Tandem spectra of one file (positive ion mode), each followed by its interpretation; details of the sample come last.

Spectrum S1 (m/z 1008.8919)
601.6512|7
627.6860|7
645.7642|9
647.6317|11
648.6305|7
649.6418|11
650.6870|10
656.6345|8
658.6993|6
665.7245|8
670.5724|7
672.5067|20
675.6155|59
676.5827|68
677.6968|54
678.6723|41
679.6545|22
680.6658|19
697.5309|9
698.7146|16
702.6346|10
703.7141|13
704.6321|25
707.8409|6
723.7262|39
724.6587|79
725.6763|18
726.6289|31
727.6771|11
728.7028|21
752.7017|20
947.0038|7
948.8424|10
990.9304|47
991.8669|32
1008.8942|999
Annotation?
Best ion formula, uncertain: C65H118NO6+. (p = 0.80). Elutes at 4242 s.
Annotated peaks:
- 1008.8942: C65H118NO6+ precursor
- 991.8669: C65H115O6+ loss of NH3
- 752.7017: C51H92O3+•
- 728.7028: C49H92O3+•
- 724.6587: C48H86NO3+
- 723.7262: C50H93NO+•
- 704.6321: C48H82NO2+
- 703.7141: C51H91+
- 698.7146: C48H92NO+
- 677.6968: C49H89+
- 675.6155: C43H81NO4+•
- 656.6345: C44H82NO2+
- 648.6305: C42H82NO3+
- 647.6317: C43H83O3+

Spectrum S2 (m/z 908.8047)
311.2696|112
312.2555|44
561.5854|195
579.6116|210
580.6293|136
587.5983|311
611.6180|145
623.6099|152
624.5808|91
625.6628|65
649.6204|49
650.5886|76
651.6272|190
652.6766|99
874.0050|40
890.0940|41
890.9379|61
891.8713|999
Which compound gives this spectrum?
Best ion formula, uncertain: C59H106NO5+. This ion alone may not settle the call. Elutes at 4243 s.

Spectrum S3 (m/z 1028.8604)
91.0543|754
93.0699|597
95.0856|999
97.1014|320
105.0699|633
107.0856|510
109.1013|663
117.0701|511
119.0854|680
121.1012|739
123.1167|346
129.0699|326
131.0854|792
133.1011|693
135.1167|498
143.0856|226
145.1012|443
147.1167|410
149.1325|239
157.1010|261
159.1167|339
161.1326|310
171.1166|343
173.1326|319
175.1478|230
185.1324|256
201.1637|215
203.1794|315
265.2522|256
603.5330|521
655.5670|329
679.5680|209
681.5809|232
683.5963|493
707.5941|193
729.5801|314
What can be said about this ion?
Best ion formula, uncertain: C67H114NO6+. Elutes at 4248 s.
Annotated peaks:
- 729.5801: C49H77O4+
- 707.5941: C47H79O4+
- 683.5963: C45H79O4+
- 681.5809: C45H77O4+
- 679.5680: C45H75O4+
- 655.5670: C43H75O4+
- 603.5330: C39H71O4+
- 265.2522: C18H33O+
- 203.1794: C15H23+
- 201.1637: C15H21+
- 185.1324: C14H17+
- 175.1478: C13H19+
- 173.1326: C13H17+
- 171.1166: C13H15+
- 161.1326: C12H17+
- 159.1167: C12H15+
- 157.1010: C12H13+
- 149.1325: C11H17+
- 147.1167: C11H15+
- 145.1012: C11H13+
- 143.0856: C11H11+
- 135.1167: C10H15+
- 133.1011: C10H13+
- 131.0854: C10H11+
- 129.0699: C10H9+
- 123.1167: C9H15+
- 121.1012: C9H13+
- 119.0854: C9H11+
- 117.0701: C9H9+
- 109.1013: C8H13+
- 107.0856: C8H11+
- 105.0699: C8H9+
- 97.1014: C7H13+
- 95.0856: C7H11+
- 93.0699: C7H9+
- 91.0543: C7H7+

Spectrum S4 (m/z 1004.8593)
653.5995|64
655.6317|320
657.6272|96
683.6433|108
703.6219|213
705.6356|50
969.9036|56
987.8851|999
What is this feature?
Ion formula C65H114NO6+; adduct and structure open. This scan alone may not settle the call. Much of the strong signal is not assigned to this ion. Elutes at 4268 s.

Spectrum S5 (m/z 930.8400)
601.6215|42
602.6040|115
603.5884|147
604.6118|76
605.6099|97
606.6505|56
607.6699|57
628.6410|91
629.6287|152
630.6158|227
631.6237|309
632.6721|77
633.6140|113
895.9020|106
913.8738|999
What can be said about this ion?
Best ion formula, uncertain: C59H110NO6+. What was isolated is the M+2 isotope of that ion. Elutes at 4274 s.

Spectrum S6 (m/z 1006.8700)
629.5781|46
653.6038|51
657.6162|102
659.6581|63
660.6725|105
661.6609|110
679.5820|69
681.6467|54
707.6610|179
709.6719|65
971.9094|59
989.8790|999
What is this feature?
Best ion formula, uncertain: C65H114NO6+. What was isolated is the M+2 isotope of that ion. Elutes at 4286 s.

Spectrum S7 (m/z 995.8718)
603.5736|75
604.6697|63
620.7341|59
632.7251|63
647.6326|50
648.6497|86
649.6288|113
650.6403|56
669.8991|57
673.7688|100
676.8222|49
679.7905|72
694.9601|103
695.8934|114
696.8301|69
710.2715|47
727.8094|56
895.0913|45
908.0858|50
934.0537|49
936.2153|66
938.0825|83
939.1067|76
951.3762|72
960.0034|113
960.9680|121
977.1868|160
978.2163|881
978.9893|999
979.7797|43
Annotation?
Best ion formula, uncertain: C63H115N2O6+. This ion alone may not settle the call. Elutes at 4286 s.

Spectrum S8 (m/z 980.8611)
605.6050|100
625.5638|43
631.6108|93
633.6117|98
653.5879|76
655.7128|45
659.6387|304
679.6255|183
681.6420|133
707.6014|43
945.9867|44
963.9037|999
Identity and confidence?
Best ion formula, uncertain: C63H114NO6+. Much of the strong signal is not assigned to this ion. Elutes at 4299 s.

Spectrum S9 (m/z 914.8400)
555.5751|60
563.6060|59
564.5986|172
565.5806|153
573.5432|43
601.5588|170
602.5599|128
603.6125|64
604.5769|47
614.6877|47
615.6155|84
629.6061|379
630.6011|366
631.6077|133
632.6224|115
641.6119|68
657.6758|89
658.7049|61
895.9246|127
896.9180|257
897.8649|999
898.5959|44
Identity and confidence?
Best ion formula, uncertain: C59H110NO5+. What was isolated is the M+2 isotope of that ion. Elutes at 4317 s.

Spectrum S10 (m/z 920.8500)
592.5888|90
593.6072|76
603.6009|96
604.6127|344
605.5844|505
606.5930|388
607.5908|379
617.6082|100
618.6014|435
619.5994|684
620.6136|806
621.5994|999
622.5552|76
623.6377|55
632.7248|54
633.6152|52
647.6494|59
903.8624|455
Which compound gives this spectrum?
Best ion formula, uncertain: C58H112NO6+. What was isolated is the M+2 isotope of that ion. Elutes at 4321 s.

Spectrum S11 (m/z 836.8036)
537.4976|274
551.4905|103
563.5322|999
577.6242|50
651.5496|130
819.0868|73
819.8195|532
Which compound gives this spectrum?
Best ion formula, uncertain: C53H106NO5+. Elutes at 4323 s.

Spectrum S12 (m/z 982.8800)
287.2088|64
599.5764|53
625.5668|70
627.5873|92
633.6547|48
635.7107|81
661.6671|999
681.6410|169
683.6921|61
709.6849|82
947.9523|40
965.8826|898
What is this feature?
C63H116NO6+; most likely C63H112O6 as [M+NH4]+. No structure assigned. Class: Glycerolipids. (p = 0.73). Elutes at 4345 s.
Annotated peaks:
- 709.6849: C49H89O2+
- 683.6921: C44H91O4+
- 681.6410: C43H85O5+
- 661.6671: C48H85+
- 633.6547: C43H85O2+
- 599.5764: C41H75O2+

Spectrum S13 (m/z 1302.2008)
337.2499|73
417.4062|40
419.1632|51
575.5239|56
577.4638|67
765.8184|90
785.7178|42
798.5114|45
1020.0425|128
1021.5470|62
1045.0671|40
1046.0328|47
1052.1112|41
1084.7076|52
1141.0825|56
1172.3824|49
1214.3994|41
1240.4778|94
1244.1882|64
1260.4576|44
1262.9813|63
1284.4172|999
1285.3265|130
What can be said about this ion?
Best ion formula, uncertain: C90H157O4+. This ion alone may not settle the call. Elutes at 4376 s.

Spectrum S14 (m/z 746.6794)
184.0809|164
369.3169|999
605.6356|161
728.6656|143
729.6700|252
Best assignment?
Likely the lipid CE 24:4 (C51H84O2, [M+NH4]+). (p = 0.73). Elutes at 4389 s.
Annotated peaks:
- 369.3169: C26H41O+

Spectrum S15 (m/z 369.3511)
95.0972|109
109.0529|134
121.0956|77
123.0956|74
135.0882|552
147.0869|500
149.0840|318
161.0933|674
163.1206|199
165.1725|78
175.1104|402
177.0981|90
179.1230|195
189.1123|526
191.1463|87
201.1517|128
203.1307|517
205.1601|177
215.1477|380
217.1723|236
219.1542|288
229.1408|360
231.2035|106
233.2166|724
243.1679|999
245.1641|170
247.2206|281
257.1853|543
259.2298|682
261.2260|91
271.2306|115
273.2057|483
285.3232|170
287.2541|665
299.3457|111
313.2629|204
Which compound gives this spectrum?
Ion formula C27H45+; adduct and structure open. This scan alone may not settle the call. Much of the strong signal is not assigned to this ion. Elutes at 4392 s.

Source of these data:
Species: Mus musculus
Instrument: LTQ Orbitrap Velos
Method: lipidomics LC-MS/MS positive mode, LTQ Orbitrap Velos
Material: lung
Time: 7 days
Study: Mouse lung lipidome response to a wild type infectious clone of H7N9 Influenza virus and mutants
